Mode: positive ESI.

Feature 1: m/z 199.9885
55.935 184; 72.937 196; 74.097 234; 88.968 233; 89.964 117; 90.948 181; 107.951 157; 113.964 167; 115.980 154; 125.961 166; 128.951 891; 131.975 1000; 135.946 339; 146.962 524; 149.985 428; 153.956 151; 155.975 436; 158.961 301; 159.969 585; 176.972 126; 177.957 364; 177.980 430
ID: Likely inorganic or metal-containing ion. (p = 0.80). RT 8.1 min.

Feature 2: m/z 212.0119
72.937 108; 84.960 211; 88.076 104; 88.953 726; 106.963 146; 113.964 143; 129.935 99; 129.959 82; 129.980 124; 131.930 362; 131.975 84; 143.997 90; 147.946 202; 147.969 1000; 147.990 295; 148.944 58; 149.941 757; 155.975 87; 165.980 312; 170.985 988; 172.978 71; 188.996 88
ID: Likely inorganic or metal-containing ion. (p = 0.80). RT 7.9 min.

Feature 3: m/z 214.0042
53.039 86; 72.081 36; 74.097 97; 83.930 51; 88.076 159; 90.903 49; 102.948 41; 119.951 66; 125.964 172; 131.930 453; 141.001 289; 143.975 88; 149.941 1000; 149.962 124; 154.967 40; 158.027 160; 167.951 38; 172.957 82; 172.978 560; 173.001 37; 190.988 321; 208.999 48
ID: Likely inorganic or metal-containing ion. (p = 0.80). RT 8.2 min.

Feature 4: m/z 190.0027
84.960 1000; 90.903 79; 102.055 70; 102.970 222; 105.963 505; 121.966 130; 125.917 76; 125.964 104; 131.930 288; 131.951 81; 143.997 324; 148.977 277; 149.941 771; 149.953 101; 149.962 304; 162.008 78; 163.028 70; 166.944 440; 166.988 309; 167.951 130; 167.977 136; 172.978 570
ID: Likely inorganic or metal-containing ion. (p = 0.80). RT 8.5 min.

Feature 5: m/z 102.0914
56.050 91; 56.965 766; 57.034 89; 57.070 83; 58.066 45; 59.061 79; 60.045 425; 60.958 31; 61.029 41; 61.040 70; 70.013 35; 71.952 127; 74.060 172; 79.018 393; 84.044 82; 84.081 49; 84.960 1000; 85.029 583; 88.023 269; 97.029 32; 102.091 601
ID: Composition C5H12NO+; not identified further. Much of the strong signal is not assigned to this ion. RT 8.6 min.

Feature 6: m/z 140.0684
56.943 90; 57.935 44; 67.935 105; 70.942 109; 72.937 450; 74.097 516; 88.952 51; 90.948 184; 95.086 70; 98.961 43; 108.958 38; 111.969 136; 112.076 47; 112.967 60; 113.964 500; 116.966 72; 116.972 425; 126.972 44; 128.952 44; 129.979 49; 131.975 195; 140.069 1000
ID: Composition C5H11NNaO2+; not identified further. Another ion of the same compound would help confirm this. Much of the strong signal is not assigned to this ion. RT 8.2 min.

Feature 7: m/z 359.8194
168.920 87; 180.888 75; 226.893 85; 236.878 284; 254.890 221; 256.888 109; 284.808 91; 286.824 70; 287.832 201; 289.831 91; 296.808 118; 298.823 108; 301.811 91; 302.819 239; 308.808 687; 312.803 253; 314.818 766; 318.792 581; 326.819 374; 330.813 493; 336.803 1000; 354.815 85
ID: Likely inorganic or metal-containing ion. (p = 0.80). RT 7.8 min.

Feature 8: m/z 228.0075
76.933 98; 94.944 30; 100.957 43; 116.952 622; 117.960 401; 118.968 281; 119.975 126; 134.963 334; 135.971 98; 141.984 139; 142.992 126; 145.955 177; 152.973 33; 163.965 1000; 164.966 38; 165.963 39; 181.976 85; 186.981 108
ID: Likely inorganic or metal-containing ion. (p = 0.80). RT 7.8 min.

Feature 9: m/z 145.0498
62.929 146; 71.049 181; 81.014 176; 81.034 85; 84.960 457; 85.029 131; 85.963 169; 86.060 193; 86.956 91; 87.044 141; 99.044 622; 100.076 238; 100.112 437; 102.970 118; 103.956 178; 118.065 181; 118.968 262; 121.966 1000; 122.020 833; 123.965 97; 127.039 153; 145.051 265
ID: Composition C6H9O4+; not identified further. Much of the strong signal is not assigned to this ion. RT 8.1 min.

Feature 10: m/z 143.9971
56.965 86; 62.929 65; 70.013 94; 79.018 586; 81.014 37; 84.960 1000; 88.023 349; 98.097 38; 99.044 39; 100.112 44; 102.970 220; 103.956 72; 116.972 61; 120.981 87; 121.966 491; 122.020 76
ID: Likely inorganic or metal-containing ion. This scan alone may not settle the call. (p = 0.78). RT 8.0 min.

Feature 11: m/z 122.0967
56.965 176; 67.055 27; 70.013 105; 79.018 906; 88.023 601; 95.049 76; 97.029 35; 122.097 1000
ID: Best ion formula, uncertain: C8H12N+. This spectrum alone may not be enough to confirm it. Much of the strong signal is not assigned to this ion. RT 8.4 min.

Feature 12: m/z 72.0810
55.055 744 C4H7+; 57.058 194; 72.081 1000 precursor
ID: Composition C4H10N+; not identified further. (p = 1.00). RT 8.2 min.

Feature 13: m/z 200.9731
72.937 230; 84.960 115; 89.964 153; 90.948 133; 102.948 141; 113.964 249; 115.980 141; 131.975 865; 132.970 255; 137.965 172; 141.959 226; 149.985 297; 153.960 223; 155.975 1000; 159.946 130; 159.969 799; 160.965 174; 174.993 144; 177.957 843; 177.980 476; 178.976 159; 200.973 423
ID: Probably not a sample metabolite as such: iron adduct ion, FeC5H7NO4+. (p = 0.97). RT 8.4 min.

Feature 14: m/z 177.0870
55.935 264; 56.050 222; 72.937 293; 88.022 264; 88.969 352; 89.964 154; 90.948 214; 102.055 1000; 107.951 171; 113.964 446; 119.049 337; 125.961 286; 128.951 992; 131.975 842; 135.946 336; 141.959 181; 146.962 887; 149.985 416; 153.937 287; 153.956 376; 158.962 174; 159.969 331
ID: Tentatively Ethylenediaminediacetic acid, O=C(O)CNCCNCC(=O)O (C6H12N2O4, [M+H]+). Much of the strong signal is not assigned to this ion. RT 8.2 min.

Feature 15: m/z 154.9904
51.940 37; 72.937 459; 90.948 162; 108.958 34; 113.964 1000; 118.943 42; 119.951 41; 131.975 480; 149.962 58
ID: Likely inorganic or metal-containing ion. (p = 0.80). RT 8.2 min.

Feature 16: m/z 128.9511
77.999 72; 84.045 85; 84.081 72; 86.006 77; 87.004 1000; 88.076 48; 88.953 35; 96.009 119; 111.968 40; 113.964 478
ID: Best ion formula, uncertain: C2H3Cl2O2+. This spectrum alone may not be enough to confirm it. Much of the strong signal is not assigned to this ion. RT 8.1 min.

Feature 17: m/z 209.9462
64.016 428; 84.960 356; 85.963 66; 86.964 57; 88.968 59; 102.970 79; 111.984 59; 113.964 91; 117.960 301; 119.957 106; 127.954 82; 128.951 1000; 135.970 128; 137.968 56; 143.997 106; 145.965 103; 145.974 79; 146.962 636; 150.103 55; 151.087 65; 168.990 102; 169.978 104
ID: Likely inorganic or metal-containing ion. This scan alone may not settle the call. (p = 0.78). RT 7.8 min.

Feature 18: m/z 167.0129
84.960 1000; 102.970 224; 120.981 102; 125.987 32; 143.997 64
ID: Likely inorganic or metal-containing ion. (p = 0.80). RT 8.2 min.

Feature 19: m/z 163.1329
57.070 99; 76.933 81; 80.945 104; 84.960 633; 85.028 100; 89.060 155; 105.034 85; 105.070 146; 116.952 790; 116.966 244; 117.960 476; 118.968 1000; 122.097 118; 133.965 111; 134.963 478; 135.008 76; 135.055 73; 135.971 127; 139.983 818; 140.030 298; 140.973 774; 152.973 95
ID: Best ion formula, uncertain: C8H19O3+. Much of the strong signal is not assigned to this ion. RT 8.2 min.

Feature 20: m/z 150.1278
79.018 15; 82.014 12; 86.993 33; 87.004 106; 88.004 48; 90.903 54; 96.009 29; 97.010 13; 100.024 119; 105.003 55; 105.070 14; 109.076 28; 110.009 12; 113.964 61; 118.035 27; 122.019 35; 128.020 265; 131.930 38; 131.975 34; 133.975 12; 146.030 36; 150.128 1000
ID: Best ion formula, uncertain: C10H16N+. This spectrum alone may not be enough to confirm it. RT 8.1 min.

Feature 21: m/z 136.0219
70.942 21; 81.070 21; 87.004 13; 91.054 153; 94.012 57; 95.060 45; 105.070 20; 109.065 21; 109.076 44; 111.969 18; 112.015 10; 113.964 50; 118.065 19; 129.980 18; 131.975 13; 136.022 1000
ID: Mass differences fit C2H2O to 94.012. No formula scored well. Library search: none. RT 8.0 min.

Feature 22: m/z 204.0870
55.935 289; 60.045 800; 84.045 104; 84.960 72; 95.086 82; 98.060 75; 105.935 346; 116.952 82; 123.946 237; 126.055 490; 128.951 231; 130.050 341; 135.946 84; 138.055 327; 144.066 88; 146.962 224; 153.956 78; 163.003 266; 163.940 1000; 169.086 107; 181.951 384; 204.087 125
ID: Composition C8H14NO5+; not identified further. Much of the strong signal is not assigned to this ion. RT 8.4 min.

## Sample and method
Organism: Mus musculus
MS platform: Q Exactive
Time: 10 weeks
Material: blood plasma
Data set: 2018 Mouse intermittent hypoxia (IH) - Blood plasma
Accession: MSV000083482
